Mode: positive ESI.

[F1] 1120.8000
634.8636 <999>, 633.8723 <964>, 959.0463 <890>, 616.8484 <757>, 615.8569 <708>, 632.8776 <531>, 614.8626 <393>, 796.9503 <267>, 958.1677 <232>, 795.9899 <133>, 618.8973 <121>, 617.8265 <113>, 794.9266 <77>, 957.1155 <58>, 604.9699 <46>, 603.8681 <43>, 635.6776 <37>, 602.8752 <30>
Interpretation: Tentative composition C60H112NO17+. What was isolated is the M+2 isotope of that ion. RT = 62.3 min

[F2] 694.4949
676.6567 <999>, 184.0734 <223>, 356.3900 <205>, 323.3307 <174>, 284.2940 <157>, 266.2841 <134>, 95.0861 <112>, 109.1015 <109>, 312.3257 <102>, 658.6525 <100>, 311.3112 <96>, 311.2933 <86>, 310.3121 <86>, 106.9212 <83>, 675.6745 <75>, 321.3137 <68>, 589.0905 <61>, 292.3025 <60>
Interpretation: Fragments with one fitting formula: 109.1015 C8H13+, 95.0861 C7H11+. No formula scored well. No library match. RT = 62.4 min

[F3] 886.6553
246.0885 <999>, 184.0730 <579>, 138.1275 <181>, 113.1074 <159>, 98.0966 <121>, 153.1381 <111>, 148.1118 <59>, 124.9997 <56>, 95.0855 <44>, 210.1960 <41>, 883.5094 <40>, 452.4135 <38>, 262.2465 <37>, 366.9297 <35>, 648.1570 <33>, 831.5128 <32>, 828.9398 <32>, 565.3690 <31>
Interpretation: Fragments with one fitting formula: 153.1381 C9H17N2+, 148.1118 C10H14N+, 138.1275 C9H16N+, 113.1074 C6H13N2+, 98.0966 C6H12N+. No formula scored well. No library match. RT = 62.4 min

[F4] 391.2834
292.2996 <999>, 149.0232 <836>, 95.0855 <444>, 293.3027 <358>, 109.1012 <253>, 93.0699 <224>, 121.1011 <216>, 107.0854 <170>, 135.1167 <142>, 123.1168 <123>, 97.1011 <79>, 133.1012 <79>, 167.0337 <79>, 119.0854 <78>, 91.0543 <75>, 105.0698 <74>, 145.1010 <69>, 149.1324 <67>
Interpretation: Ion C24H39O4+, likely [M+H]+ of C24H38O4; structure open. RT = 62.5 min.
Peak formulas, by exact mass: 91.0543 C7H7+ | 93.0699 C7H9+ | 95.0855 C7H11+ | 97.1011 C7H13+ | 105.0698 C8H9+ | 107.0854 C8H11+ | 109.1012 C8H13+ | 119.0854 C9H11+ | 121.1011 C9H13+ | 123.1168 C9H15+ | 133.1012 C10H13+ | 135.1167 C10H15+ | 145.1010 C11H13+ | 149.0232 C8H5O3+ | 149.1324 C11H17+ | 167.0337 C8H7O4+

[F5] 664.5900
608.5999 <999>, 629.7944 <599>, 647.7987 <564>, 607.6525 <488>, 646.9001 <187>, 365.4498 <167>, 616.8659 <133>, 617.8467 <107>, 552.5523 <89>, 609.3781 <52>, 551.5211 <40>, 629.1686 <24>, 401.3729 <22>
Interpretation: Likely inorganic or metal-containing ion. RT = 62.5 min

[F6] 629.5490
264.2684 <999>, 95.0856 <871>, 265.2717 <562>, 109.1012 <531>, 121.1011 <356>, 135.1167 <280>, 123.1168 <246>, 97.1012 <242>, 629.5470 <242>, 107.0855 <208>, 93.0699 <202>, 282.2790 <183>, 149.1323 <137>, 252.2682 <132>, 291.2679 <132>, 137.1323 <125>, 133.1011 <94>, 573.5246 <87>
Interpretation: Likely inorganic or metal-containing ion. A better scan would help confirm this. RT = 62.6 min

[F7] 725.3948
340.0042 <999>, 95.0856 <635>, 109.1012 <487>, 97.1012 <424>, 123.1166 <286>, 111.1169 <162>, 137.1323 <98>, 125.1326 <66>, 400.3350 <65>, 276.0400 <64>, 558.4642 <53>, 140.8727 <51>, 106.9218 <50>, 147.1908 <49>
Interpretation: Fragments with one fitting formula: 137.1323 C10H17+, 125.1326 C9H17+, 123.1166 C9H15+, 111.1169 C8H15+, 109.1012 C8H13+, 97.1012 C7H13+, 95.0856 C7H11+. No formula scored well. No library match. RT = 62.8 min

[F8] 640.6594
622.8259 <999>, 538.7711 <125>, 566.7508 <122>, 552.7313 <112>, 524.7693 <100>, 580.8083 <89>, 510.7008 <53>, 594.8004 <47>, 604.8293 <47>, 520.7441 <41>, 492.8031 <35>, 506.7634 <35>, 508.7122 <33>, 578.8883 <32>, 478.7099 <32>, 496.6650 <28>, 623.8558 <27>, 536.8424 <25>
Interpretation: Likely inorganic or metal-containing ion. RT = 63.0 min

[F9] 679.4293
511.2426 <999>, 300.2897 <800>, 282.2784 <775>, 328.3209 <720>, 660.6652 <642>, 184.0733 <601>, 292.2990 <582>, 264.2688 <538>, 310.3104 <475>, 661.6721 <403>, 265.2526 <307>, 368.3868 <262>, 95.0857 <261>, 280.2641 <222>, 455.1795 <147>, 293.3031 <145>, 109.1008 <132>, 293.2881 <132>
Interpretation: Fragments with one fitting formula: 109.1008 C8H13+, 95.0857 C7H11+. No formula scored well. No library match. RT = 63.2 min

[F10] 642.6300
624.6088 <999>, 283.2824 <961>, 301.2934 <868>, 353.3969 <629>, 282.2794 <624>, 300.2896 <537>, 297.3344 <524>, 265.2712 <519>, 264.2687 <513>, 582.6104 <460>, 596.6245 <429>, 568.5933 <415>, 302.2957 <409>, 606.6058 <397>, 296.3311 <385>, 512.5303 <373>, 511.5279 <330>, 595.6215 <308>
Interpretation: Losses from the precursor: CH2O2 to 596.6245, C2H4O2 to 582.6104. No formula scored well. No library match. RT = 63.2 min

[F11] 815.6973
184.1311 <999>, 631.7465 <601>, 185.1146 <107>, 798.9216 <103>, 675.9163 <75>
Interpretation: Tentative composition C47H96N2O6P+. Much of the strong signal is not assigned to this ion. RT = 63.2 min

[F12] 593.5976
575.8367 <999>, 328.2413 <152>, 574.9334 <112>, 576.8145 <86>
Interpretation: Likely inorganic or metal-containing ion. RT = 63.3 min

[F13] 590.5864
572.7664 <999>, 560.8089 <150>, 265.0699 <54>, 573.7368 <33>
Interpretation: Composition C39H76NO2+; not identified further. A better scan would help confirm this. Much of the strong signal is not assigned to this ion. RT = 63.4 min

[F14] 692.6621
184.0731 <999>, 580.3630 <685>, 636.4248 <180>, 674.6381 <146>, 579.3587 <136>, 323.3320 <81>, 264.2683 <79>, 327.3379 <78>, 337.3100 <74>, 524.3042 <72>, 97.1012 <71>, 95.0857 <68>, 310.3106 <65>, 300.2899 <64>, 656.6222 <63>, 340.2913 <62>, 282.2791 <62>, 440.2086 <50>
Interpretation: Likely inorganic or metal-containing ion. A better scan would help confirm this. RT = 63.4 min

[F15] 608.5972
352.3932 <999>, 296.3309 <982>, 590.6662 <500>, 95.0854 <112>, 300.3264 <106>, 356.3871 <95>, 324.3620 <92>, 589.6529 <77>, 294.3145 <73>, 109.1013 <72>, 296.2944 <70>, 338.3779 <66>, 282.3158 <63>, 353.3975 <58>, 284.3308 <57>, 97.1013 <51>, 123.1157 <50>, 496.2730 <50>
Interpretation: Ion C39H78NO3+, likely [M+H]+ of C39H77NO3; structure open. RT = 63.4 min.
Peak formulas, by exact mass: 95.0854 C7H11+ | 97.1013 C7H13+ | 109.1013 C8H13+ | 282.3158 C19H40N+ | 284.3308 C19H42N+ | 294.3145 C20H40N+ | 296.2944 C19H38NO+ | 296.3309 C20H42N+ | 300.3264 C19H42NO+ | 324.3620 C22H46N+ | 338.3779 C23H48N+ | 352.3932 C24H50N+ | 356.3871 C23H50NO+

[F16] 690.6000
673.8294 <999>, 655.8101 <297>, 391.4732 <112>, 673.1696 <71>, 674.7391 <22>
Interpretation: Composition C43H80NO5+; not identified further. A better scan would help confirm this. Much of the strong signal is not assigned to this ion. RT = 63.4 min

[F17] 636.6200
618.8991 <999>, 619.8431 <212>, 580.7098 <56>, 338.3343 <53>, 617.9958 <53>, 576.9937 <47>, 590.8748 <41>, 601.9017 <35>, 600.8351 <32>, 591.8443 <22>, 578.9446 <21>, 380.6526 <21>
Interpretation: Likely inorganic or metal-containing ion. RT = 63.4 min

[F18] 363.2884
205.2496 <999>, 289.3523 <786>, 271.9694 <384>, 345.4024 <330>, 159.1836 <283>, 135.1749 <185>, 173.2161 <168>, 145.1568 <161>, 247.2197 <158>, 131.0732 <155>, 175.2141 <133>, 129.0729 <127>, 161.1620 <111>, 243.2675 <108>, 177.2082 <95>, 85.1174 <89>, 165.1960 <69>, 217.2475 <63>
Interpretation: Composition C23H39O3+; not identified further. A better scan would help confirm this. Much of the strong signal is not assigned to this ion. RT = 63.5 min

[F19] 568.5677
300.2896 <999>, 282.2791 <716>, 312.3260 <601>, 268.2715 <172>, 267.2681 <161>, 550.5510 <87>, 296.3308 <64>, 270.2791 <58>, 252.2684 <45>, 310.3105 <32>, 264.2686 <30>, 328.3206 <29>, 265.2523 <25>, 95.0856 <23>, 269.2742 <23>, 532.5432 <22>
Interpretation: Likely the lipid Cer 36:0;O2 (C36H73NO3, [M+H]+). RT = 63.6 min.
Peak formulas, by exact mass: 252.2684 C17H34N+ | 267.2681 C18H35O+ | 270.2791 C17H36NO+ | 282.2791 C18H36NO+ | 296.3308 C20H42N+ | 300.2896 C18H38NO2+ | 312.3260 C20H42NO+

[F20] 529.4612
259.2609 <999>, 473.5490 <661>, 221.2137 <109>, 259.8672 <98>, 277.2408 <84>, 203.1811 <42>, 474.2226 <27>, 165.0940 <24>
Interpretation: Composition C35H61O3+; not identified further. A better scan would help confirm this. RT = 63.7 min

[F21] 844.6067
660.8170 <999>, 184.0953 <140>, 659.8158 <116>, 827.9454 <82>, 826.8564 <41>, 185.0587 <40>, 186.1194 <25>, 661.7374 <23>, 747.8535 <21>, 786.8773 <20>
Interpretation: Composition C46H87NO10P+; not identified further. A better scan would help confirm this. Much of the strong signal is not assigned to this ion. RT = 63.7 min

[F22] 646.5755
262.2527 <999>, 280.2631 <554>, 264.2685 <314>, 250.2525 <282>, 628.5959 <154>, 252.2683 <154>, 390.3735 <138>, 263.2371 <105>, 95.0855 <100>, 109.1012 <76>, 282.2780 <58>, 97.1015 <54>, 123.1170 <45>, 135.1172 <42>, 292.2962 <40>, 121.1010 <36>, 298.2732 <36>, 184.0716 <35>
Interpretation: Likely inorganic or metal-containing ion. A better scan would help confirm this. RT = 63.7 min

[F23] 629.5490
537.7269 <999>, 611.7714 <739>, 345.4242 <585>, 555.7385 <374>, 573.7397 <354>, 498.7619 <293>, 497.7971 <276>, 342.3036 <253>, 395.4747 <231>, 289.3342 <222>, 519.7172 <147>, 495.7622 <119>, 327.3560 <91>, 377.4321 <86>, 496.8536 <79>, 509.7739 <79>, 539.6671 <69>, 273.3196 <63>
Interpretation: Likely inorganic or metal-containing ion. RT = 63.7 min

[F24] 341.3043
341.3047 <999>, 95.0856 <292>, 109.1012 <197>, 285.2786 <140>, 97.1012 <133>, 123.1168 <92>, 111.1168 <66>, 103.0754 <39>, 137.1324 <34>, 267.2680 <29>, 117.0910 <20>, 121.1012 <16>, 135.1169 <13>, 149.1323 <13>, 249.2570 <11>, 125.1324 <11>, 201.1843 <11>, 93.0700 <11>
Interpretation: Likely the lipid MG 18:0 (C21H42O4, [M+H-H2O]+). RT = 63.7 min.
Peak formulas, by exact mass: 95.0856 C7H11+ | 97.1012 C7H13+ | 103.0754 C5H11O2+ | 109.1012 C8H13+ | 111.1168 C8H15+ | 117.0910 C6H13O2+ | 121.1012 C9H13+ | 123.1168 C9H15+ | 135.1169 C10H15+ | 137.1324 C10H17+ | 149.1323 C11H17+ | 267.2680 C18H35O+ (C3H6O2 lost) | 285.2786 C18H37O2+ (C3H4O lost) | 341.3047 C21H41O3+ precursor

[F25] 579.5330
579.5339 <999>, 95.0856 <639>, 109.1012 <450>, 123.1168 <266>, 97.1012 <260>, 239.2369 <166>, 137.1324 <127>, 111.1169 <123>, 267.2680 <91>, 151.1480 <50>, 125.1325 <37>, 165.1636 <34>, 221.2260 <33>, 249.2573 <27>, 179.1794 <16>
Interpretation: Tentative composition C37H71O4+. RT = 63.8 min.
Peak formulas, by exact mass: 95.0856 C7H11+ | 97.1012 C7H13+ | 109.1012 C8H13+ | 111.1169 C8H15+ | 123.1168 C9H15+ | 125.1325 C9H17+ | 137.1324 C10H17+ | 151.1480 C11H19+ | 165.1636 C12H21+ | 221.2260 C16H29+ | 239.2369 C16H31O+ | 249.2573 C18H33+ | 267.2680 C18H35O+ | 579.5339 C37H71O4+ precursor

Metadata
Organism or sample type: Homo sapiens
MS platform: LTQ Orbitrap Velos
Material: primary human airway epithelial cells
Treatment: mock infection
Method: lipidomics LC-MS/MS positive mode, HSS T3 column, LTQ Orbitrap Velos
Time: 0 h
Study: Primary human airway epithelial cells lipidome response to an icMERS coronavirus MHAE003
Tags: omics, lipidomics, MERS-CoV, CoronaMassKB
